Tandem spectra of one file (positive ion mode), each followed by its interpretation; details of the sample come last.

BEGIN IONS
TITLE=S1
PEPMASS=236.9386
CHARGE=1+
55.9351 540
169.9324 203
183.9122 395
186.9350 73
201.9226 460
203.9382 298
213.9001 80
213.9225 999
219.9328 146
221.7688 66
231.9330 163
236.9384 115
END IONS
Reads as inorganic or metal-containing ion. Estimated probability 0.80. Elutes at 8.9 min.

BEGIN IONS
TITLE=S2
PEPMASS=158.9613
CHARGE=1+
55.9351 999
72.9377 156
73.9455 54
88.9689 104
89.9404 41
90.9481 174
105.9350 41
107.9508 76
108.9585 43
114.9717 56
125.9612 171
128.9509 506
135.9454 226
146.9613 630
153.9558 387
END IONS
Reads as inorganic or metal-containing ion. Estimated probability 0.80. Elutes at 8.9 min.

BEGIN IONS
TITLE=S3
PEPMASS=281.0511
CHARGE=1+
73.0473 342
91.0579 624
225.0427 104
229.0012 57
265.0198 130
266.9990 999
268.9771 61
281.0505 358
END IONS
Reads as siloxane background ion. Estimated probability 0.95. Elutes at 8.9 min.

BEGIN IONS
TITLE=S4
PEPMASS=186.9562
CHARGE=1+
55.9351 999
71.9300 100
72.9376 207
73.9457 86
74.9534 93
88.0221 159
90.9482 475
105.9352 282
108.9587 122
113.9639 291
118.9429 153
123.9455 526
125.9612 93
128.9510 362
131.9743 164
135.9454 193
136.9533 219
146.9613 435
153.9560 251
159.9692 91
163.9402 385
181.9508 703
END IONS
Reads as inorganic or metal-containing ion. Estimated probability 0.80. Elutes at 8.9 min.

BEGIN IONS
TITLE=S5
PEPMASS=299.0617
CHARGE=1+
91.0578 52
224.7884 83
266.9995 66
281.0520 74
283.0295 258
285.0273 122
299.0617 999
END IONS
Tentative composition C12H16N2O3PS+. A better scan would help confirm this. Elutes at 8.9 min.

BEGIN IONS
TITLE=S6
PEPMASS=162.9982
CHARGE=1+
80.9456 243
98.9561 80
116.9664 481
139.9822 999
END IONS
Reads as inorganic or metal-containing ion. Estimated probability 0.80. Elutes at 8.9 min.

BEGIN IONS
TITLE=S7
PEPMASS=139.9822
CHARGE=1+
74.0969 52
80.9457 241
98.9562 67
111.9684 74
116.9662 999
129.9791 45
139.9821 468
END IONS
Reads as inorganic or metal-containing ion. Estimated probability 0.80. Elutes at 8.9 min.

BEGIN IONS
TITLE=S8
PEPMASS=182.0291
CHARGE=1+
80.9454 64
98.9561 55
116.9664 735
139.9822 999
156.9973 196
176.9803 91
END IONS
Reads as inorganic or metal-containing ion. Estimated probability 0.80. Elutes at 8.8 min.

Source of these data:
Listed for the study as a whole: Botrytis cinerea, Bacillus subtilis
MS platform: Q Exactive HF
Study design: Time-course untargeted metabolomics of Botrytis cinerea monocultures and cocultures with wild-type or extracellular matrix mutant Bacillus subtilis at 6, 24 and 48 h. Cell fractions were extracted with methanol and supernatants with ethyl acetate. Botrytis was also treated with purified TasA or fengycin.
Method: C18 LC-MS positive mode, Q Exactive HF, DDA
Title: Botrytis-Bacillus - Interaction
